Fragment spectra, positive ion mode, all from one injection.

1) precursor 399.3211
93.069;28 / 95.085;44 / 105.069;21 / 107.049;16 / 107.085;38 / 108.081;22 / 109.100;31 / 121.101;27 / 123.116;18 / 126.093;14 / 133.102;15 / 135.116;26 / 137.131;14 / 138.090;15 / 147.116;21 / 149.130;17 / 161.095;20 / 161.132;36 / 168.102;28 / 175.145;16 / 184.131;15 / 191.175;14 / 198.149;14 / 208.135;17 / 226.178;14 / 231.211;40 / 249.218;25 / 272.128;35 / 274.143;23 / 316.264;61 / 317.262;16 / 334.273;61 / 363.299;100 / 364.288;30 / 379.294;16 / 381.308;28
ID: C22H43N2O4+; most likely C22H42N2O4 as [M+H]+. No structure assigned. Retention time: 292 s.
Fragment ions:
93.069 C7H9+
95.085 C7H11+
105.069 C8H9+
107.049 C7H7O+
107.085 C8H11+
108.081 C7H10N+
109.100 C8H13+
121.101 C9H13+
123.116 C9H15+
135.116 C10H15+
137.131 C10H17+
138.090 C8H12NO+
147.116 C11H15+
161.095 C11H13O+
161.132 C12H17+
168.102 C9H14NO2+
191.175 C9H23N2O2+
198.149 C11H20NO2+
334.273 C21H36NO2+ loss of CH7NO2
363.299 C22H39N2O2+ loss of 2 H2O

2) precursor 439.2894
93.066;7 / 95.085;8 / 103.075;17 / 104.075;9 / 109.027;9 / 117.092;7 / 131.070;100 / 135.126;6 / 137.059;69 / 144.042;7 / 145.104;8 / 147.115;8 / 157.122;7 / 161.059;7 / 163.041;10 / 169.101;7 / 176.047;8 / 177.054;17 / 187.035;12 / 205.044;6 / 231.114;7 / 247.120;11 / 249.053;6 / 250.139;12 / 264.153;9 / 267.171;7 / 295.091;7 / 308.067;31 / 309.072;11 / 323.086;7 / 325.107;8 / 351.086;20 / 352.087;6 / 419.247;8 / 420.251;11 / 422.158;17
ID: C21H43O9+; most likely C21H42O9 as [M+H]+. No structure assigned. This ion alone may not settle the call. Retention time: 279 s.
Fragment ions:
95.085 C7H11+
103.075 C5H11O2+
131.070 C6H11O3+
137.059 C8H9O2+
147.115 C11H15+
157.122 C9H17O2+
161.059 C10H9O2+
169.101 C13H13+
177.054 C10H9O3+

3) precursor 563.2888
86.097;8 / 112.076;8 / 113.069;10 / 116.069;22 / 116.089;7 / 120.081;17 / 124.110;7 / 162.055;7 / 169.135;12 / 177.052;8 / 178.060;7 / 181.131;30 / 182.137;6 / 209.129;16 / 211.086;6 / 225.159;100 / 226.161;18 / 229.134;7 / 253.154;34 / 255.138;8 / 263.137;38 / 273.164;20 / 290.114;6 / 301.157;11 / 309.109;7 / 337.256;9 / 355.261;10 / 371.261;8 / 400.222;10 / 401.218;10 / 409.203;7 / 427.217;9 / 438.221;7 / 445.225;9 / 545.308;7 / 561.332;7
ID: Best ion formula, uncertain: C28H43N4O6S+. Retention time: 275 s.
Fragment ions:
112.076 C6H10NO+
116.069 C5H10NO2+
120.081 C8H10N+
162.055 C9H8NO2+
178.060 C8H8N3O2+
209.129 C11H17N2O2+
225.159 C12H21N2O2+
253.154 C13H21N2O3+
255.138 C17H19O2+
263.137 C14H19N2O3+
273.164 C21H21+
309.109 C11H21N2O6S+
355.261 C24H35O2+
371.261 C21H39O3S+
400.222 C22H30N3O4+
401.218 C21H29N4O4+
409.203 C22H33O5S+
438.221 C25H32N3O2S+
445.225 C23H33N4O3S+

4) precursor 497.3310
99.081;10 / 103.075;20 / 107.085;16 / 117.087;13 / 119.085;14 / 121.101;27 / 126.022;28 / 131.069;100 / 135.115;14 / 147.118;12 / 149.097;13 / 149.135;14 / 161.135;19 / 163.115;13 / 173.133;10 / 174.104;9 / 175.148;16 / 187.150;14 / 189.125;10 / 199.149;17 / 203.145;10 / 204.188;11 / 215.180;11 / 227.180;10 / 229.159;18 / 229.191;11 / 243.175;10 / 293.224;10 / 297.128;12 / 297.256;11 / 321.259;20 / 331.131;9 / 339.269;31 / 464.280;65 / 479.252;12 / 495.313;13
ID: Best ion formula, uncertain: C24H49O10+. This ion alone may not settle the call. Retention time: 299 s.

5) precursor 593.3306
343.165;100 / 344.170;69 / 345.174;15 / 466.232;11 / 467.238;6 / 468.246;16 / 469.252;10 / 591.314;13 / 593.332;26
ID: C33H45N4O6+; most likely C33H44N4O6 as [M+H]+. No structure assigned. Class: Tetrapyrroles and derivatives. Retention time: 286 s.
Fragment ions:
343.165 C19H23N2O4+
466.232 C26H32N3O5+
468.246 C26H34N3O5+
593.332 C33H45N4O6+ (precursor)
Candidates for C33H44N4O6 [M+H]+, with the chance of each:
CCC1=C(C)C(=O)NC1CC1=NC(=Cc2[nH]c(CC3NC(=O)C(CC)C3C)c(C)c2CCC(=O)O)C(CCC(=O)O)=C1C (in silico) (0.12)
CCC=C(C)C(Cc1[nH]c(C=C2N=C(CC3NC(=O)C(C)=C3CC)C(C)=C2CCC(=O)O)c(CCC(=O)O)c1C)NC=O (0.04)
not listed (0.84)

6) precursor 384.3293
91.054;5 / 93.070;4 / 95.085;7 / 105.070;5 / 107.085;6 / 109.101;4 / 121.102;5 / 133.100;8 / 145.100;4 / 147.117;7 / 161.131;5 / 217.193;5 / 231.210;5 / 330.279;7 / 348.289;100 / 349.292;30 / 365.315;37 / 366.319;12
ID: Small ions: 107.085 C8H11+, 105.070 C8H9+, 95.085 C7H11+. No confident formula. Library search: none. Retention time: 296 s.

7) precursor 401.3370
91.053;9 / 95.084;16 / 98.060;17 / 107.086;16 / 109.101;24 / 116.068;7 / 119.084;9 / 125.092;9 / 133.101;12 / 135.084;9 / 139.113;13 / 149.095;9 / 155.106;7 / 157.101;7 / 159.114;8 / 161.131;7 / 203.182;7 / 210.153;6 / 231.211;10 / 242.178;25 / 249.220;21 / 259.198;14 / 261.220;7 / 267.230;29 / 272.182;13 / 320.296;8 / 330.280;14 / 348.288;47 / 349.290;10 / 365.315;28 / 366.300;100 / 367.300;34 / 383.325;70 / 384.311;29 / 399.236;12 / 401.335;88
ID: C22H45N2O4+; most likely C22H44N2O4 as [M+H]+. No structure assigned. Retention time: 273 s.
Fragment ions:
95.084 C7H11+
98.060 C5H8NO+
109.101 C8H13+
133.101 C10H13+
149.095 C10H13O+
155.106 C9H15O2+
157.101 C12H13+
267.230 C17H31O2+
348.288 C22H38NO2+ loss of 2 H2O + NH3
365.315 C22H41N2O2+ loss of 2 H2O
366.300 C22H40NO3+ loss of H2O + NH3
383.325 C22H43N2O3+ loss of H2O
384.311 C22H42NO4+ loss of NH3
401.335 C22H45N2O4+ (precursor)

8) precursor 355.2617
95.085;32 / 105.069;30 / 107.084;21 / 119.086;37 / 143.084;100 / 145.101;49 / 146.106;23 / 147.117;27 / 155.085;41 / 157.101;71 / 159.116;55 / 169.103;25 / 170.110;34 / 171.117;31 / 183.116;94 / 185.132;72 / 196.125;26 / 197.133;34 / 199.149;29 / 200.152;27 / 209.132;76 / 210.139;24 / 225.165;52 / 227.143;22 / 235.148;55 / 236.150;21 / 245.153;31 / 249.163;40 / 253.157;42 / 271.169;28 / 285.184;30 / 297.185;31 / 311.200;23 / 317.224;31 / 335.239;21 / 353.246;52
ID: Small ions: 171.117 C13H15+, 159.116 C12H15+, 157.101 C12H13+, 155.085 C12H11+, 145.101 C11H13+, 143.084 C11H11+, 119.086 C9H11+, 105.069 C8H9+, 95.085 C7H11+. Ranked ion formulas (unconfirmed): C24H35O2+ 0.23. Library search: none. Retention time: 296 s.

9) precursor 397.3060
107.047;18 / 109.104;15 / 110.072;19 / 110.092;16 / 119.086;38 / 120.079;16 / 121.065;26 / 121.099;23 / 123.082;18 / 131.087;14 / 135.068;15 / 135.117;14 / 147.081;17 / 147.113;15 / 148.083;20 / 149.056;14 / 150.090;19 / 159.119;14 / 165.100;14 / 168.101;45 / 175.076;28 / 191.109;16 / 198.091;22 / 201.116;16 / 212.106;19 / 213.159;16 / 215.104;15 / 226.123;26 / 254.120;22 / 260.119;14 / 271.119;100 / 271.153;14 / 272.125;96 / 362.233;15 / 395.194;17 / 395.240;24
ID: Small ions: 147.113 C6H15N2O2+, 135.117 C10H15+, 121.065 C8H9O+. No confident formula. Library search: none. Retention time: 276 s.

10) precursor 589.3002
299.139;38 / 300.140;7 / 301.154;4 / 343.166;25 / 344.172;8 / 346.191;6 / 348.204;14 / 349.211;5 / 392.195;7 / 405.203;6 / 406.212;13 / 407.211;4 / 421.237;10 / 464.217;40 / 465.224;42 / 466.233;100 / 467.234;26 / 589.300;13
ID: C33H41N4O6+; most likely C33H40N4O6 as [M+H]+. No structure assigned. Class: Tetrapyrroles and derivatives. Retention time: 282 s.
Fragment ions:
299.139 C17H19N2O3+
301.154 C17H21N2O3+
343.166 C19H23N2O4+
346.191 C22H24N3O+
348.204 C22H26N3O+
392.195 C23H26N3O3+
407.211 C28H27N2O+
464.217 C26H30N3O5+
466.233 C26H32N3O5+
589.300 C33H41N4O6+ (precursor)
Candidates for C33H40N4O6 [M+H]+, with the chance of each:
CC=C1C(=CC2=NC(=Cc3[nH]c(CC4NC(=O)C(CC)=C4C)c(C)c3CCC(=O)O)C(CCC(=O)O)=C2C)NC(=O)C1C (in silico) (0.13)
not listed (0.87)

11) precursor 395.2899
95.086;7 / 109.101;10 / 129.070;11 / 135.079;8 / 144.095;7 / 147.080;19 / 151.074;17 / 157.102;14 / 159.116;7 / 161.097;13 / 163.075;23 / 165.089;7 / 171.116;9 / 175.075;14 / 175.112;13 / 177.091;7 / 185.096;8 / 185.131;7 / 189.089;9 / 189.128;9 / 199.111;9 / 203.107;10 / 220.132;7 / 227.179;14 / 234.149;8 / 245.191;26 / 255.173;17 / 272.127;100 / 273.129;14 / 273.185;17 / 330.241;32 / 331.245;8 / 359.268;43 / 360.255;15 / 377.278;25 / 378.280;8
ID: Best ion formula, uncertain: C22H39N2O4+. The call may need more than this one scan. Retention time: 286 s.

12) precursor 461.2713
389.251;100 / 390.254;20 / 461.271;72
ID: C21H42NaO9+; most likely C21H42O9 as [M+Na]+. No structure assigned. Retention time: 279 s.
Candidates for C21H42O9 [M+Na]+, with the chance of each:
CC(O)COC(C)COC(C)COC(C)COC(C)COC(C)COCCC(=O)O (0.24)
CC(O)COC(C)COC(C)COC(C)COC(C)COC(C)COC(C)C(=O)O (in silico) (0.11)
not listed (0.65)

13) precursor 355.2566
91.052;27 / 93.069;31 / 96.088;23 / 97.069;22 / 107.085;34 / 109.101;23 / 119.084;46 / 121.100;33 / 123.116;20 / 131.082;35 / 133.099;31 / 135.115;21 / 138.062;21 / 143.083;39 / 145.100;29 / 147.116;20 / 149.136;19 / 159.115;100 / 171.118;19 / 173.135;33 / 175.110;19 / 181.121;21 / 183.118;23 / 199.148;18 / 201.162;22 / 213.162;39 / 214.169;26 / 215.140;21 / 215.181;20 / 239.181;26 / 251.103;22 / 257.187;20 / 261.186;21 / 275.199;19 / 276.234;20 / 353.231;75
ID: Small ions: 147.116 C11H15+, 123.116 C9H15+, 121.100 C9H13+, 109.101 C8H13+, 107.085 C8H11+, 93.069 C7H9+. No confident formula. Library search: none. Retention time: 283 s.

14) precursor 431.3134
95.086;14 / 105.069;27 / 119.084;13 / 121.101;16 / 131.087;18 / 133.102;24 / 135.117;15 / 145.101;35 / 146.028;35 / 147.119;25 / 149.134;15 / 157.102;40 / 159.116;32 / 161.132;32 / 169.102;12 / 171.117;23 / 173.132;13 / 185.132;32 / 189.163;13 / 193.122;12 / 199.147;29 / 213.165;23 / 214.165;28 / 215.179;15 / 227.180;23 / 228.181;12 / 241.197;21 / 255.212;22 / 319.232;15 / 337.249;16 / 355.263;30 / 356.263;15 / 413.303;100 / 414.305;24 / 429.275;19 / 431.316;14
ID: Composition C27H43O4+; not identified further. A better scan would help confirm this. Retention time: 285 s.
Fragment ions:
95.086 C7H11+
105.069 C8H9+
121.101 C9H13+
133.102 C10H13+
135.117 C10H15+
145.101 C11H13+
157.102 C12H13+
159.116 C12H15+
161.132 C12H17+
171.117 C13H15+
173.132 C13H17+
185.132 C14H17+
189.163 C14H21+
193.122 C12H17O2+
199.147 C15H19+
215.179 C16H23+
227.180 C17H23+
355.263 C24H35O2+ loss of C3H8O2
413.303 C27H41O3+ loss of H2O
431.316 C27H43O4+ (precursor)

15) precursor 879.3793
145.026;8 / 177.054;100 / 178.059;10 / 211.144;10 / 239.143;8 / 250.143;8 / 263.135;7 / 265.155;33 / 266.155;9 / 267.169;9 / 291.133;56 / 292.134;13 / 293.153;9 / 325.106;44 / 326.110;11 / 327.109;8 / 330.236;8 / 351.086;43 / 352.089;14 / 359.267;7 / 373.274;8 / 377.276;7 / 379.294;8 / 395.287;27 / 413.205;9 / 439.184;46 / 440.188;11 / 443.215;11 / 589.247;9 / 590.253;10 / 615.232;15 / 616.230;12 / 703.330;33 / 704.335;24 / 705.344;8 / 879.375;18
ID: C48H55N4O12+; most likely C48H54N4O12 as [M+H]+. No structure assigned. Retention time: 287 s.
Fragment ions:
177.054 C10H9O3+
211.144 C11H19N2O2+
239.143 C17H19O+
250.143 C14H20NO3+
263.135 C9H19N4O5+
267.169 C14H23N2O3+
291.133 C15H19N2O4+
293.153 C20H21O2+
330.236 C16H32N3O4+
359.267 C22H35N2O2+
373.274 C24H37O3+
377.276 C17H37N4O5+
379.294 C22H39N2O3+
413.205 C23H29N2O5+
439.184 C24H27N2O6+
443.215 C24H31N2O6+
589.247 C28H37N4O10+
590.253 C37H36NO6+
615.232 C34H35N2O9+
616.230 C38H34NO7+
703.330 C38H47N4O9+
879.375 C48H55N4O12+ (precursor)
Candidates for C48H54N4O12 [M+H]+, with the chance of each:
COc1cc(C=CC(=O)NCCCCNC(=O)C=Cc2cc(OC)c3c(c2)C(C(=O)NCCCCNC(=O)C=Cc2ccc(O)c(OC)c2)C(c2ccc(O)c(OC)c2)O3)ccc1O (in silico) (0.12)
not listed (0.88)

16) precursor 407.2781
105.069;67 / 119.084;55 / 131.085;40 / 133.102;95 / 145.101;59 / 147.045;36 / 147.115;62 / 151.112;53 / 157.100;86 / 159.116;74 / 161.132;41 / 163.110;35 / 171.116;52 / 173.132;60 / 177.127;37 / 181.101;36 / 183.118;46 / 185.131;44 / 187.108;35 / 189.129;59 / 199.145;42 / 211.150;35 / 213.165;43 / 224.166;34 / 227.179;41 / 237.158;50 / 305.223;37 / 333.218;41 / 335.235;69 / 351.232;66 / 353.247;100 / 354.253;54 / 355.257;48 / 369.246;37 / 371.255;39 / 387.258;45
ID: Composition C24H39O5+; not identified further. Retention time: 282 s.

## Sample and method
Source: Mus musculus
Instrument: maXis
Sample: treatment stage: Post-treatment; method: C18 reverse phase, positive ESI LC-MS/MS; time: day after treatment: d11; material: feces; treatment: drinking water only (control)
Tags: Metabolomics
